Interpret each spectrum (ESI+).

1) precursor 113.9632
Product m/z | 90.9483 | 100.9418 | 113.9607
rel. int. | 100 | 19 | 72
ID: Likely iron adduct ion: FeC2H4NO+. This scan alone may not settle the call. Confidence 0.94. Elutes at 11.5 min.

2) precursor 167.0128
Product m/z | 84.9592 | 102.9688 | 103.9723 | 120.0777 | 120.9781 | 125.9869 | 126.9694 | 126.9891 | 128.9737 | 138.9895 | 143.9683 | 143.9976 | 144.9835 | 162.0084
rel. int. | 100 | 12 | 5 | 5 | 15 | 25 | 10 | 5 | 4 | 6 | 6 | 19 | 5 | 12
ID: Likely inorganic or metal-containing ion. Confidence 0.80. Elutes at 10.7 min.

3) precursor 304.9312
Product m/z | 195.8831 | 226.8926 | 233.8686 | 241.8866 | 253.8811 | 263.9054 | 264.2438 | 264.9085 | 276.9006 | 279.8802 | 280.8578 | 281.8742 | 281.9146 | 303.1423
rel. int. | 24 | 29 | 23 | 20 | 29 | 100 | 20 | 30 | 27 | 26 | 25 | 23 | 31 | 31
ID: Precursor loses C2H4 to 276.9006. Elutes at 11.1 min.

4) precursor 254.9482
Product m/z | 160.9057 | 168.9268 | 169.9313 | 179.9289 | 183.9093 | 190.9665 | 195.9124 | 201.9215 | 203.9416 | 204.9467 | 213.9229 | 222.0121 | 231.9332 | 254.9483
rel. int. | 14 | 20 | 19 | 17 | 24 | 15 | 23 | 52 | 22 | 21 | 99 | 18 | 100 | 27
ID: Tentative composition C7H6Cl3N2O2+. This scan alone may not settle the call. Elutes at 11.0 min.

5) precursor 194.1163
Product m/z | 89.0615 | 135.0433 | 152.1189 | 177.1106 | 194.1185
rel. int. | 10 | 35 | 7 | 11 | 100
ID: Tentative composition C11H16NO2+. This scan alone may not settle the call. Confidence 0.82. Elutes at 12.2 min.
Peaks:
135.0433 C8H7O2+ (C3H9N lost)
194.1185 precursor

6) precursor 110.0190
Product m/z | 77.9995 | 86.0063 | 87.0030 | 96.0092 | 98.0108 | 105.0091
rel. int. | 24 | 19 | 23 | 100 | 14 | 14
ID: Likely magnesium adduct ion: MgC2H7O2Na+. This scan alone may not settle the call. Confidence 0.80. Elutes at 12.6 min.

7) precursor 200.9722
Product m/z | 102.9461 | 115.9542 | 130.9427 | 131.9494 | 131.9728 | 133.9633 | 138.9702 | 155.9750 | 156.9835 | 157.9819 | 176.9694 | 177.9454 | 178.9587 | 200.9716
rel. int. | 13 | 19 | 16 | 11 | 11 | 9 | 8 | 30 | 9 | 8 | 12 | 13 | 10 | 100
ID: Likely inorganic or metal-containing ion. This scan alone may not settle the call. Confidence 0.78. Elutes at 12.3 min.

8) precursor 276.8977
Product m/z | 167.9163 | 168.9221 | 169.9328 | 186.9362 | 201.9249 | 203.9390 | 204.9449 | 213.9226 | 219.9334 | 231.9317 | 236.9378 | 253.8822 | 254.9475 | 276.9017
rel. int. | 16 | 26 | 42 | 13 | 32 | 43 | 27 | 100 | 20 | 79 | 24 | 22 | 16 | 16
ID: Likely inorganic or metal-containing ion. This scan alone may not settle the call. Confidence 0.77. Elutes at 10.7 min.

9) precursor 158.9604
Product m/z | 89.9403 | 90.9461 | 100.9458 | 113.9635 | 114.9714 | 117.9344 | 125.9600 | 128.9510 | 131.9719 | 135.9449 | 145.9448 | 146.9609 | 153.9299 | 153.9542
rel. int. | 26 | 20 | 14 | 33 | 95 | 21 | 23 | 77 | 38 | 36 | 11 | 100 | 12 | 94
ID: Likely inorganic or metal-containing ion. Confidence 0.80. Elutes at 11.2 min.

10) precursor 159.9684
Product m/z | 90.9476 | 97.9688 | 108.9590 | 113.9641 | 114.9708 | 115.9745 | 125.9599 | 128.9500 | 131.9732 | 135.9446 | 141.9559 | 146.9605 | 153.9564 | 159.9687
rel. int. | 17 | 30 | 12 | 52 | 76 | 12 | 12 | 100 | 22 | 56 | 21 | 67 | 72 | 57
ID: Likely inorganic or metal-containing ion. Confidence 0.80. Elutes at 10.7 min.

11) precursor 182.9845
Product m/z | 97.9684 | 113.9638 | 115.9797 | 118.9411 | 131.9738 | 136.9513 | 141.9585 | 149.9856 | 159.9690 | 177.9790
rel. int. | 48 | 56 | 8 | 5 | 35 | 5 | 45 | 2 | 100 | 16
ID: Likely inorganic or metal-containing ion. Confidence 0.80. Elutes at 11.1 min.

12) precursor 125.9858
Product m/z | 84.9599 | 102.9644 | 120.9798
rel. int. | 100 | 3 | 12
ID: Likely calcium adduct ion: CaC3H4NO2+. Confidence 0.89. Elutes at 10.8 min.

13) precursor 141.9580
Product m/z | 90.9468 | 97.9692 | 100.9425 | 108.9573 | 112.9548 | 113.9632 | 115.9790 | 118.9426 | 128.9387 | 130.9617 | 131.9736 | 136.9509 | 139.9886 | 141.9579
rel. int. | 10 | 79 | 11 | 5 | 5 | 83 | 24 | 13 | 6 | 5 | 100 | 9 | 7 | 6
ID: Likely inorganic or metal-containing ion. Confidence 0.80. Elutes at 11.0 min.

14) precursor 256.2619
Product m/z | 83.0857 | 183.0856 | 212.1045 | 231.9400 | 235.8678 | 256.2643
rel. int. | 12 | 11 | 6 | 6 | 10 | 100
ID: Tentative composition C16H34NO+. This scan alone may not settle the call. Elutes at 12.0 min.

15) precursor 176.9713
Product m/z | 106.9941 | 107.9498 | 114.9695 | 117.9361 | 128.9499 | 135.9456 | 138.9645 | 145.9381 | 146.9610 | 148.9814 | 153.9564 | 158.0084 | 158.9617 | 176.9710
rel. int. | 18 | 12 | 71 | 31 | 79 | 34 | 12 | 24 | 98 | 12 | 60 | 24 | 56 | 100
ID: Likely inorganic or metal-containing ion. Confidence 0.80. Elutes at 10.9 min.

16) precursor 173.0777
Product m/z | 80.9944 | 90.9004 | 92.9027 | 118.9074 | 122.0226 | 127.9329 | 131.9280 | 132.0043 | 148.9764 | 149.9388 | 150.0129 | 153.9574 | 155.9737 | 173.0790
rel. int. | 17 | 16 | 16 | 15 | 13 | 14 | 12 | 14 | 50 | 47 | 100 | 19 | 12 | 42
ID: Tentative composition C6H14NaO4+. This scan alone may not settle the call. Some main peaks are unassigned, so the spectrum may be mixed. Elutes at 11.1 min.

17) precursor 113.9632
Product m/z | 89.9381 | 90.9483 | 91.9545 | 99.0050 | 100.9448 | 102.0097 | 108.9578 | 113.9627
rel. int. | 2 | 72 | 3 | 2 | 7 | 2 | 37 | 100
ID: Likely inorganic or metal-containing ion. Confidence 0.80. Elutes at 11.0 min.

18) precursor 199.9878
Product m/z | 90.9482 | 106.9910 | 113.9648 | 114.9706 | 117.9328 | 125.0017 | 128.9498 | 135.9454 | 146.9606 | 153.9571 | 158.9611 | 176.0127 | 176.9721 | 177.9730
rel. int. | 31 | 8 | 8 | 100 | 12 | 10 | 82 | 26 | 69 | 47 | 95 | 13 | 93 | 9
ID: Likely inorganic or metal-containing ion. Confidence 0.80. Elutes at 10.9 min.

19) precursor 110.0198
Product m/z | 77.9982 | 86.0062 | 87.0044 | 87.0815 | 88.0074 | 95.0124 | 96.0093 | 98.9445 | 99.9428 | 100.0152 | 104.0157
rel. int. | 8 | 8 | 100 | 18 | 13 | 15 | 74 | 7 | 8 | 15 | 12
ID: Likely magnesium adduct ion: MgC2H4N3O+. This scan alone may not settle the call. Confidence 0.90. Elutes at 11.0 min.

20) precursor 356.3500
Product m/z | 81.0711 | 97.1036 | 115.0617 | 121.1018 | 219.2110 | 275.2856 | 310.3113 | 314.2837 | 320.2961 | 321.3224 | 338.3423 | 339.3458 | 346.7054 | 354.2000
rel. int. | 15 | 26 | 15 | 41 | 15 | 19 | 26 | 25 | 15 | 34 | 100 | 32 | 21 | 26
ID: Ion formula C22H46NO2+; adduct and structure open. This scan alone may not settle the call. Elutes at 12.0 min.

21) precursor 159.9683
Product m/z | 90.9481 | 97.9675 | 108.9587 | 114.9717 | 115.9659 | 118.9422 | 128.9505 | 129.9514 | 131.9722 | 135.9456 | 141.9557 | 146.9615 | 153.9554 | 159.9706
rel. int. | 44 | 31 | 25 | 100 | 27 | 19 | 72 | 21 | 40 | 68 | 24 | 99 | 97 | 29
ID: Likely inorganic or metal-containing ion. Confidence 0.80. Elutes at 11.2 min.

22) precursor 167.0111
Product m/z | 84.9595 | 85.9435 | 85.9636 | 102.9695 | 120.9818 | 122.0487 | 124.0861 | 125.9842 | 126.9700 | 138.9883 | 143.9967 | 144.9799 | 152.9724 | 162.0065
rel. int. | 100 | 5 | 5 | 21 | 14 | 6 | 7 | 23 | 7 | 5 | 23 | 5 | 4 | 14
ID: Likely inorganic or metal-containing ion. Confidence 0.80. Elutes at 10.7 min.

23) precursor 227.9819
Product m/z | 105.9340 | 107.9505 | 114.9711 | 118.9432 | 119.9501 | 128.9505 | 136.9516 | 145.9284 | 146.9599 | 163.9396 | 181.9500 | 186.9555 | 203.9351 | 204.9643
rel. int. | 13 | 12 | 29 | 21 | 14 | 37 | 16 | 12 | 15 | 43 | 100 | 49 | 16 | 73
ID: Likely inorganic or metal-containing ion. Confidence 0.80. Elutes at 11.0 min.

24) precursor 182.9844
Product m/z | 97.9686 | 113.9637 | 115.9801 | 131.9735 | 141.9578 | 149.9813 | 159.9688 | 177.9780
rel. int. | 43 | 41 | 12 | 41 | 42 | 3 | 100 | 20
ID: Likely inorganic or metal-containing ion. Confidence 0.80. Elutes at 10.7 min.

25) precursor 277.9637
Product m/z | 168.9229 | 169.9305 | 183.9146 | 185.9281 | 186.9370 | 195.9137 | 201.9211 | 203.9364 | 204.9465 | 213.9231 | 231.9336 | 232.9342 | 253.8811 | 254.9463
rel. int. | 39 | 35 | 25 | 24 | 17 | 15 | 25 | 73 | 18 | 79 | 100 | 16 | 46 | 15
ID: Likely inorganic or metal-containing ion. Confidence 0.80. Elutes at 10.8 min.

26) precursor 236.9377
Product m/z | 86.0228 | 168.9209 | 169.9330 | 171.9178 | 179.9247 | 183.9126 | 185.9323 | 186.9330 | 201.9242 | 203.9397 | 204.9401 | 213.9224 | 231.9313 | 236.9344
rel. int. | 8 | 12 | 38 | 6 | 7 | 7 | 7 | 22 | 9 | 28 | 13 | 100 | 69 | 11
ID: Likely inorganic or metal-containing ion. Confidence 0.80. Elutes at 11.2 min.

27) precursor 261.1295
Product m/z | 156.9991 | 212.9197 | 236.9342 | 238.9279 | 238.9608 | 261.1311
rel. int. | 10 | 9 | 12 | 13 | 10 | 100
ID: Tentative composition C10H22NaO6+. This ion alone may not settle the call. Elutes at 11.4 min.

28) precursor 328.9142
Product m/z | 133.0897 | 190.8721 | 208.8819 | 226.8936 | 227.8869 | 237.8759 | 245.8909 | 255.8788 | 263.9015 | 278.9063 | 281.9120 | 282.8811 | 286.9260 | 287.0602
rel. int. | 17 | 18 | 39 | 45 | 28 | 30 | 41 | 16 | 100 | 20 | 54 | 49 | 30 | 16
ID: Likely inorganic or metal-containing ion. This scan alone may not settle the call. Confidence 0.56. Elutes at 10.9 min.

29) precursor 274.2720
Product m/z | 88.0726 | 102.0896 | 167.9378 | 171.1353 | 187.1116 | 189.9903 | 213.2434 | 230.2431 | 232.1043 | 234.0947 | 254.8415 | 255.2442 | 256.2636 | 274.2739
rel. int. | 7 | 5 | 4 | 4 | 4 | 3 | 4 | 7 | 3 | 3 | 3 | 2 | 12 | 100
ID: Ion formula C16H36NO2+; adduct and structure open. This scan alone may not settle the call. Elutes at 11.7 min.

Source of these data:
Acquired on: maXis
Run type: blank
Method: RP C18 LC-MS/MS positive, maXis qTOF
Study: AMG 500 antibiotics 09222016
